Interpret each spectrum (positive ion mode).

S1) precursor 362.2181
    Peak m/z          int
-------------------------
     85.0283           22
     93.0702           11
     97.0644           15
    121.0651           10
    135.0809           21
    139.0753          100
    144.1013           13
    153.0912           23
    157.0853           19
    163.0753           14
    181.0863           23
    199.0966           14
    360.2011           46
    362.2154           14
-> Ion formula probably C17H32NO7+. Confidence 0.58. Eluted at 2.8 min.
Structure candidates for C17H28O7 [M+NH4]+, most likely first: 0.31 Ficiolide I, COC(=O)C=CC(O)CCC(C)OC(=O)C=CC(O)CCC(C)O; 0.69 not listed
Assigned peaks: m/z 85.0283 C4H5O2+; m/z 93.0702 C7H9+; m/z 97.0644 C6H9O+; m/z 121.0651 C8H9O+; m/z 135.0809 C9H11O+; m/z 139.0753 C8H11O2+; m/z 153.0912 C9H13O2+; m/z 157.0853 C8H13O3+; m/z 163.0753 C10H11O2+; m/z 181.0863 C10H13O3+; m/z 199.0966 C10H15O4+; m/z 362.2154 C17H32NO7+ precursor

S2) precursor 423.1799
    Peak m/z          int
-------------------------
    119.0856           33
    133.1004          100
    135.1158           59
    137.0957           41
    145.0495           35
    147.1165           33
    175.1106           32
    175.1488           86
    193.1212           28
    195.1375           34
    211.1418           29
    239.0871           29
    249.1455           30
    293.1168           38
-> Tentatively CC(C)(CO)C(O)C(=O)NCCC(=O)NCCSC(=O)CC(O)CCC(=O)O (C17H30N2O8S, [M+H]+). This scan alone may not settle the call. Confidence 0.60. Eluted at 2.8 min.
Structure candidates for C17H30N2O8S [M+H]+, most likely first: 0.60 CC(C)(CO)C(O)C(=O)NCCC(=O)NCCSC(=O)CC(O)CCC(=O)O; 0.40 not listed
Assigned peaks: m/z 119.0856 C9H11+; m/z 133.1004 C10H13+; m/z 137.0957 C9H13O+; m/z 145.0495 C6H9O4+; m/z 147.1165 C11H15+; m/z 175.1488 C13H19+; m/z 195.1375 C12H19O2+; m/z 239.0871 C7H15N2O7+; m/z 249.1455 C10H21N2O5+; m/z 293.1168 C11H21N2O5S+

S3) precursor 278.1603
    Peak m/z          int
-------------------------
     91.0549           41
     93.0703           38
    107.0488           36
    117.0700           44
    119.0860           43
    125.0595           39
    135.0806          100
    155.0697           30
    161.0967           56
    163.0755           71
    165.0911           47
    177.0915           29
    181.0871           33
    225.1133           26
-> Ion formula probably C12H24NO6+. This ion alone may not settle the call. Confidence 0.76. Eluted at 2.9 min.
Assigned peaks: m/z 91.0549 C7H7+; m/z 93.0703 C7H9+; m/z 107.0488 C7H7O+; m/z 117.0700 C9H9+; m/z 119.0860 C9H11+; m/z 125.0595 C7H9O2+; m/z 135.0806 C9H11O+; m/z 161.0967 C11H13O+; m/z 163.0755 C10H11O2+; m/z 165.0911 C10H13O2+; m/z 177.0915 C11H13O2+

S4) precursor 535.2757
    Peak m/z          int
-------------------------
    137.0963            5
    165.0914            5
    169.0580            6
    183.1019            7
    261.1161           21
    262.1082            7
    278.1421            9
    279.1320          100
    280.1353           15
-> Ion formula probably C24H40N4NaO8+. Likely class: Carboxylic acids and derivatives. Confidence 0.80. Eluted at 3.0 min.
Assigned peaks: m/z 137.0963 C9H13O+; m/z 165.0914 C10H13O2+; m/z 169.0580 C5H10N2NaO3+; m/z 183.1019 C10H15O3+; m/z 261.1161 C7H18N4NaO5+; m/z 262.1082 C14H16NO4+; m/z 279.1320 C12H20N2NaO4+

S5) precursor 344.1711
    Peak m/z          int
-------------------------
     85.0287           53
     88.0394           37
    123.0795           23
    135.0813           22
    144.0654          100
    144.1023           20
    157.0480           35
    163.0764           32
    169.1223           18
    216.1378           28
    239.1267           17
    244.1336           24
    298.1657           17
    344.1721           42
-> Ion formula probably C16H26NO7+. Confidence 0.57. Eluted at 3.1 min.
Assigned peaks: m/z 85.0287 C4H5O2+; m/z 88.0394 C3H6NO2+; m/z 135.0813 C9H11O+; m/z 144.0654 C6H10NO3+; m/z 144.1023 C7H14NO2+; m/z 169.1223 C10H17O2+; m/z 216.1378 C14H18NO+; m/z 244.1336 C15H18NO2+; m/z 298.1657 C15H24NO5+; m/z 344.1721 C16H26NO7+ precursor

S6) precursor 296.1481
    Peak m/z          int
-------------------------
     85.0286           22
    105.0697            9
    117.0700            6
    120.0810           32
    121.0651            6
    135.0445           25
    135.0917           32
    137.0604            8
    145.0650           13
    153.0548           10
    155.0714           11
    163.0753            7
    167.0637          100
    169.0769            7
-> Composition C15H22NO5+; not identified further. This scan alone may not settle the call. Some main peaks are unassigned, so the spectrum may be mixed. Eluted at 3.2 min.

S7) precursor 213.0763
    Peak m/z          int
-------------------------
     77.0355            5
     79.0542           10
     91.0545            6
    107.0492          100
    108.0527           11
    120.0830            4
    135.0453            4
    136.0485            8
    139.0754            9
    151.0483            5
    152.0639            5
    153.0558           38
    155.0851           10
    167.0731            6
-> Ion C10H13O5+, likely [M+H]+ of C10H12O5; structure open. Confidence 0.75. Eluted at 3.2 min.
Assigned peaks: m/z 79.0542 C6H7+; m/z 91.0545 C7H7+; m/z 107.0492 C7H7O+; m/z 139.0754 C8H11O2+

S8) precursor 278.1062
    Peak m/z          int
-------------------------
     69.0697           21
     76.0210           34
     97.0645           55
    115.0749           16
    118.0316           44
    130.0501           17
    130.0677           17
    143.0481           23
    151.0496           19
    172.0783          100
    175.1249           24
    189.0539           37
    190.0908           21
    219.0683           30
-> Ion formula probably C11H20NO5S+. Confidence 0.83. Eluted at 3.3 min.
Structure candidates for C11H19NO5S [M+H]+, most likely first: 0.14 CCOC(=O)CC(C)SCC(NC(C)=O)C(=O)O; 0.86 not listed
Assigned peaks: m/z 69.0697 C5H9+; m/z 76.0210 C2H6NS+; m/z 97.0645 C6H9O+; m/z 115.0749 C6H11O2+; m/z 118.0316 C4H8NOS+; m/z 130.0501 C5H8NO3+; m/z 130.0677 C6H12NS+; m/z 172.0783 C8H14NOS+; m/z 219.0683 C9H15O4S+

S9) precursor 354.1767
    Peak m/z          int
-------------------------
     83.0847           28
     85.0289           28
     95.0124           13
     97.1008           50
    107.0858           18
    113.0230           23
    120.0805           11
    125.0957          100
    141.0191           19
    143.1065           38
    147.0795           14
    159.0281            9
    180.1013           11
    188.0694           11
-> Ion formula probably C14H28NO9+. Confidence 0.70. Eluted at 3.4 min.
Assigned peaks: m/z 83.0847 C6H11+; m/z 85.0289 C4H5O2+; m/z 95.0124 C5H3O2+; m/z 97.1008 C7H13+; m/z 107.0858 C8H11+; m/z 113.0230 C5H5O3+; m/z 125.0957 C8H13O+; m/z 141.0191 C6H5O4+; m/z 143.1065 C8H15O2+; m/z 147.0795 C10H11O+; m/z 159.0281 C6H7O5+; m/z 180.1013 C10H14NO2+

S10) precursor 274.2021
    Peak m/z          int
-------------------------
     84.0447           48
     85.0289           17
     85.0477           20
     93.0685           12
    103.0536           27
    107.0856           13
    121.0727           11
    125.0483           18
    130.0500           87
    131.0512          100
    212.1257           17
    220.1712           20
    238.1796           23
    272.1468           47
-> Ion formula probably C14H28NO4+. Eluted at 3.5 min.

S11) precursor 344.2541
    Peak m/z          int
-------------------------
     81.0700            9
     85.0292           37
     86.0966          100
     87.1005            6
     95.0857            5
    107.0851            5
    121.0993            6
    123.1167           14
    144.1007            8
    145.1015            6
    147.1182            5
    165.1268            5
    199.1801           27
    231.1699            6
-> Ion C17H34N3O4+, likely [M+H]+ of C17H33N3O4; structure open. Confidence 0.79. Eluted at 3.6 min.
Assigned peaks: m/z 81.0700 C6H9+; m/z 85.0292 C4H5O2+; m/z 86.0966 C5H12N+; m/z 95.0857 C7H11+; m/z 107.0851 C8H11+; m/z 123.1167 C9H15+; m/z 145.1015 C11H13+; m/z 165.1268 C11H17O+; m/z 199.1801 C11H23N2O+; m/z 231.1699 C11H23N2O3+

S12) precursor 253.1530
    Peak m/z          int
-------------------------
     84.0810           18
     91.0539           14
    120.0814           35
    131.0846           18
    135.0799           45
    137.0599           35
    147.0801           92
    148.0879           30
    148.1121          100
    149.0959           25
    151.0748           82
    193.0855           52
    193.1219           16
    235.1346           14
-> Fragments with one fitting formula: 149.0959 C10H13O+, 148.1121 C10H14N+, 91.0539 C7H7+, 84.0810 C5H10N+. Commonly read as 84.0810 (lysine or pipecolate immonium), though other structures fit. Formula: undetermined. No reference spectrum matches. Eluted at 3.7 min.

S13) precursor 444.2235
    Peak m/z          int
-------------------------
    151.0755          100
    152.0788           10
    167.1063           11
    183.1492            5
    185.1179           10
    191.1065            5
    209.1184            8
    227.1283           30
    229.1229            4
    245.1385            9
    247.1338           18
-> Ion C21H34NO9+, likely [M+NH4]+ of C21H30O9; structure open. Confidence 0.79. Eluted at 3.7 min.
Structure candidates for C21H30O9 [M+NH4]+, most likely first: 0.20 gamma-CEHC Glc, Cc1c(OC2OC(CO)C(O)C(O)C2O)cc2c(c1C)OC(C)(CCC(=O)O)CC2; 0.80 not listed
Assigned peaks: m/z 151.0755 C9H11O2+; m/z 167.1063 C10H15O2+; m/z 185.1179 C10H17O3+; m/z 191.1065 C12H15O2+; m/z 227.1283 C12H19O4+; m/z 229.1229 C15H17O2+; m/z 245.1385 C12H21O5+; m/z 247.1338 C15H19O3+

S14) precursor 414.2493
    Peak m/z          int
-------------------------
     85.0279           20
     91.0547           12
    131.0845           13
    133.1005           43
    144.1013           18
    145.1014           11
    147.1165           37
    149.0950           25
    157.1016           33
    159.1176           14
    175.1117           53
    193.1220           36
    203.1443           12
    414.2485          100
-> Ion C21H36NO7+, likely [M+H]+ of C21H35NO7; structure open. Confidence 0.84. Eluted at 3.8 min.
Assigned peaks: m/z 85.0279 C4H5O2+; m/z 91.0547 C7H7+; m/z 133.1005 C10H13+; m/z 144.1013 C7H14NO2+; m/z 145.1014 C11H13+; m/z 147.1165 C11H15+; m/z 157.1016 C12H13+; m/z 159.1176 C12H15+; m/z 175.1117 C12H15O+; m/z 193.1220 C12H17O2+; m/z 414.2485 C21H36NO7+ precursor

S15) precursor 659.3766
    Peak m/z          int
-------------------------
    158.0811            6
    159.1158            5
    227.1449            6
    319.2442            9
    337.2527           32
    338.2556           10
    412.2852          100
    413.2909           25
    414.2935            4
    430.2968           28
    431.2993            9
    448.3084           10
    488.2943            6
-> Ion formula probably C32H55N2O12+. Eluted at 3.9 min.

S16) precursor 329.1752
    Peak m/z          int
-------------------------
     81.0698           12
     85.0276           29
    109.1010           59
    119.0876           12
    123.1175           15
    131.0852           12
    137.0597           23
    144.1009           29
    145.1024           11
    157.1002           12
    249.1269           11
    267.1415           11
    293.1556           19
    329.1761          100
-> Fragments with one fitting formula: 131.0852 C10H11+, 123.1175 C9H15+, 109.1010 C8H13+, 81.0698 C6H9+. Formula: undetermined. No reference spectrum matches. Eluted at 4.0 min.

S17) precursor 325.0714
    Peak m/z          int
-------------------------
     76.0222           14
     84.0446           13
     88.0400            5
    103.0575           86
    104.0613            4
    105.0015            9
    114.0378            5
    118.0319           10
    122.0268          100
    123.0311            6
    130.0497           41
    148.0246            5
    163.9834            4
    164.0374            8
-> Tentatively CSCCCCNC(=S)SCC(NC(C)=O)C(=O)O (C11H20N2O3S3, [M+H]+). Likely class: Carboxylic acids and derivatives. Confidence 0.64. Eluted at 4.1 min.
Structure candidates for C11H20N2O3S3 [M+H]+, most likely first: 0.64 CSCCCCNC(=S)SCC(NC(C)=O)C(=O)O; 0.36 not listed
Assigned peaks: m/z 76.0222 C2H6NS+; m/z 84.0446 C4H6NO+; m/z 88.0400 C3H6NO2+; m/z 103.0575 C5H11S+; m/z 105.0015 C3H5O2S+; m/z 114.0378 C5H8NS+; m/z 118.0319 C4H8NOS+; m/z 122.0268 C3H8NO2S+; m/z 130.0497 C5H8NO3+; m/z 148.0246 C5H10NS2+; m/z 163.9834 C4H6NO2S2+; m/z 164.0374 C5H10NO3S+

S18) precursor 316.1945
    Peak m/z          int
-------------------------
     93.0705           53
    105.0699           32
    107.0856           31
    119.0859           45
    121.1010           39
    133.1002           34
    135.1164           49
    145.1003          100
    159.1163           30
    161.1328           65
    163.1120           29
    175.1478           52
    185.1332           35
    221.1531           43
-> Ion formula probably C16H30NO3S+. Confidence 0.81. Eluted at 4.1 min.
Assigned peaks: m/z 93.0705 C7H9+; m/z 105.0699 C8H9+; m/z 107.0856 C8H11+; m/z 119.0859 C9H11+; m/z 121.1010 C9H13+; m/z 133.1002 C10H13+; m/z 135.1164 C10H15+; m/z 145.1003 C11H13+; m/z 159.1163 C12H15+; m/z 161.1328 C12H17+; m/z 163.1120 C11H15O+; m/z 175.1478 C13H19+; m/z 185.1332 C14H17+; m/z 221.1531 C14H21O2+

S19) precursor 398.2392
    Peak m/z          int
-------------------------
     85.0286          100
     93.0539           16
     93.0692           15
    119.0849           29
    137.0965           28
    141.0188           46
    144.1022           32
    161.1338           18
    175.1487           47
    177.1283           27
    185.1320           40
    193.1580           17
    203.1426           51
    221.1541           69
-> Composition C17H36NO9+; not identified further. This scan alone may not settle the call. Confidence 0.95. Eluted at 4.5 min.
Assigned peaks: m/z 85.0286 C4H5O2+; m/z 93.0539 C3H9O3+; m/z 93.0692 C7H9+; m/z 119.0849 C9H11+; m/z 137.0965 C9H13O+; m/z 141.0188 C6H5O4+; m/z 175.1487 C13H19+; m/z 177.1283 C12H17O+; m/z 185.1320 C14H17+; m/z 193.1580 C13H21O+; m/z 203.1426 C14H19O+; m/z 221.1541 C14H21O2+

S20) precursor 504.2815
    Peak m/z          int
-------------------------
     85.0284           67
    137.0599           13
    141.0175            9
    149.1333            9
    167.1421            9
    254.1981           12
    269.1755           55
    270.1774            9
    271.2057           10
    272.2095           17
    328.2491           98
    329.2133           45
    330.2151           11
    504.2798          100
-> Ion formula probably C24H42NO10+. Confidence 0.68. Eluted at 4.5 min.
Assigned peaks: m/z 85.0284 C4H5O2+; m/z 137.0599 C8H9O2+; m/z 141.0175 C6H5O4+; m/z 149.1333 C11H17+; m/z 269.1755 C15H25O4+; m/z 271.2057 C19H27O+; m/z 328.2491 C18H34NO4+; m/z 504.2798 C24H42NO10+ precursor

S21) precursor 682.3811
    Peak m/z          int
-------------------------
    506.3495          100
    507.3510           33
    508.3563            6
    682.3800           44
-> Losses from the precursor: C6H8O6 to 506.3495. Ranked ion formulas (unconfirmed): C35H56NO12+ 0.54. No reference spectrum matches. Eluted at 4.7 min.

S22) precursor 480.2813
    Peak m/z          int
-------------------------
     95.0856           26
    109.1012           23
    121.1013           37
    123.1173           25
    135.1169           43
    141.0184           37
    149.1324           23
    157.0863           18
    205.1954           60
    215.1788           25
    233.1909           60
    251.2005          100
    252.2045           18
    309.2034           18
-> Ion C22H42NO10+, likely [M+NH4]+ of C22H38O10; structure open. Confidence 0.74. Eluted at 4.7 min.
Assigned peaks: m/z 95.0856 C7H11+; m/z 109.1012 C8H13+; m/z 121.1013 C9H13+; m/z 123.1173 C9H15+; m/z 135.1169 C10H15+; m/z 141.0184 C6H5O4+; m/z 149.1324 C11H17+; m/z 157.0863 C8H13O3+; m/z 205.1954 C15H25+; m/z 215.1788 C16H23+; m/z 233.1909 C16H25O+; m/z 251.2005 C16H27O2+

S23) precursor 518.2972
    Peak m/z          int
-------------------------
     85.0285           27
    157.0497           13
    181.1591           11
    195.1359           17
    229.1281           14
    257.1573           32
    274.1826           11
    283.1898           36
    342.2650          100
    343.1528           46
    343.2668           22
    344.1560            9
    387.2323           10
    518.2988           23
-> Losses from the precursor: C6H8O6 to 342.2650. Fragments with one fitting formula: 157.0497 C7H9O4+, 85.0285 C4H5O2+. Formula: undetermined. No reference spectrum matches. Eluted at 4.7 min.

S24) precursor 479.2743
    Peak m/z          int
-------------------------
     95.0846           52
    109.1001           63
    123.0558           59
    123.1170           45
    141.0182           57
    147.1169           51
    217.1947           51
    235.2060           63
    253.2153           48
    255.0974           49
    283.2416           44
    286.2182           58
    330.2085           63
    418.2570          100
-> Fragments with one fitting formula: 147.1169 C11H15+, 123.1170 C9H15+, 123.0558 C6H7N2O+. Formula: undetermined. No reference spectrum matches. Eluted at 5.0 min.

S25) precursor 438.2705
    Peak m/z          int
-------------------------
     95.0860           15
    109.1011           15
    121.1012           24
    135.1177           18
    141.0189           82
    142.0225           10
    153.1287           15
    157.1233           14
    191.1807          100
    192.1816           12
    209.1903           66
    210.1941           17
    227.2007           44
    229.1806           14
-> Ion C20H40NO9+, likely [M+NH4]+ of C20H36O9; structure open. Likely class: Fatty Acyls. Confidence 0.93. Eluted at 5.1 min.
Assigned peaks: m/z 95.0860 C7H11+; m/z 109.1011 C8H13+; m/z 121.1012 C9H13+; m/z 135.1177 C10H15+; m/z 141.0189 C6H5O4+; m/z 157.1233 C9H17O2+; m/z 209.1903 C14H25O+; m/z 227.2007 C14H27O2+; m/z 229.1806 C13H25O3+

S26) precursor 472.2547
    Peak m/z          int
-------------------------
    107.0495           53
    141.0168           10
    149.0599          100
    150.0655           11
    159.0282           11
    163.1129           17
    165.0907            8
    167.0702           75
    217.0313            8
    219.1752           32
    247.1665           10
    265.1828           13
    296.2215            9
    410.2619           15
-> Ion C23H38NO9+, likely [M+NH4]+ of C23H34O9; structure open. Confidence 0.87. Eluted at 5.3 min.
Structure candidates for C23H34O9 [M+NH4]+, most likely first: 0.19 CC(C)(C)c1cc(CCC(=O)OC2OC(C(=O)O)C(O)C(O)C2O)cc(C(C)(C)C)c1O (in silico); 0.81 not listed
Assigned peaks: m/z 107.0495 C7H7O+; m/z 149.0599 C9H9O2+; m/z 159.0282 C6H7O5+; m/z 165.0907 C10H13O2+; m/z 167.0702 C9H11O3+; m/z 219.1752 C15H23O+; m/z 296.2215 C17H30NO3+

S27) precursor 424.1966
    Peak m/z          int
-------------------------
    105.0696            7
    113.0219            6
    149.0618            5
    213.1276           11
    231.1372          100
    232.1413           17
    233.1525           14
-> Ion C21H30NO8+, likely [M+NH4]+ of C21H26O8; structure open. Confidence 0.72. Eluted at 5.3 min.
Assigned peaks: m/z 105.0696 C8H9+; m/z 213.1276 C15H17O+; m/z 231.1372 C15H19O2+

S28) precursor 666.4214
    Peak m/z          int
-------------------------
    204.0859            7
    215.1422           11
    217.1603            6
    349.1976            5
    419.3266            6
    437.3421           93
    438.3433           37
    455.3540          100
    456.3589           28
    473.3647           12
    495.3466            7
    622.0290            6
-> Ion formula probably C36H60NO10+. Confidence 0.84. Eluted at 5.4 min.
Assigned peaks: m/z 204.0859 C8H14NO5+; m/z 215.1422 C15H19O+; m/z 437.3421 C30H45O2+

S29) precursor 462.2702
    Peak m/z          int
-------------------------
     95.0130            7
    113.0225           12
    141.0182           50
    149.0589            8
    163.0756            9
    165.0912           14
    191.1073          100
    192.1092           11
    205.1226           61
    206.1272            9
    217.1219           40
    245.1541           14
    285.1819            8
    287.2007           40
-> Fragments with one fitting formula: 95.0130 C5H3O2+. Formula: undetermined. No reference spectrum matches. Eluted at 5.5 min.

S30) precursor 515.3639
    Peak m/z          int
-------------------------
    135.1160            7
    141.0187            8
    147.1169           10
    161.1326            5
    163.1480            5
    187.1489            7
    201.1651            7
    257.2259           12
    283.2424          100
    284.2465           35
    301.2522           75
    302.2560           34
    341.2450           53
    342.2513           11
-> Fragments with one fitting formula: 163.1480 C12H19+, 161.1326 C12H17+, 147.1169 C11H15+, 141.0187 C6H5O4+. Formula: undetermined. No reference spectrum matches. Eluted at 5.6 min.

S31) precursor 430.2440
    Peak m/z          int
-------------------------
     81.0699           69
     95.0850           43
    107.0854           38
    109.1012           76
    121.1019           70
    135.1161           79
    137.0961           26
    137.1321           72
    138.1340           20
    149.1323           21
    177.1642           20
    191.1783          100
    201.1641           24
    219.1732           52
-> Ion C21H36NO8+, likely [M+NH4]+ of C21H32O8; structure open. Confidence 0.94. Eluted at 5.7 min.
Assigned peaks: m/z 81.0699 C6H9+; m/z 95.0850 C7H11+; m/z 107.0854 C8H11+; m/z 109.1012 C8H13+; m/z 121.1019 C9H13+; m/z 135.1161 C10H15+; m/z 137.0961 C9H13O+; m/z 137.1321 C10H17+; m/z 149.1323 C11H17+; m/z 177.1642 C13H21+; m/z 201.1641 C15H21+

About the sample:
Species: Homo sapiens
MS platform: maXis
Method: C18 RP-UHPLC, positive, Bruker maXis Impact
Material: urine
Treatment: after probiotic supplement
Clinical group: pregnant
Study: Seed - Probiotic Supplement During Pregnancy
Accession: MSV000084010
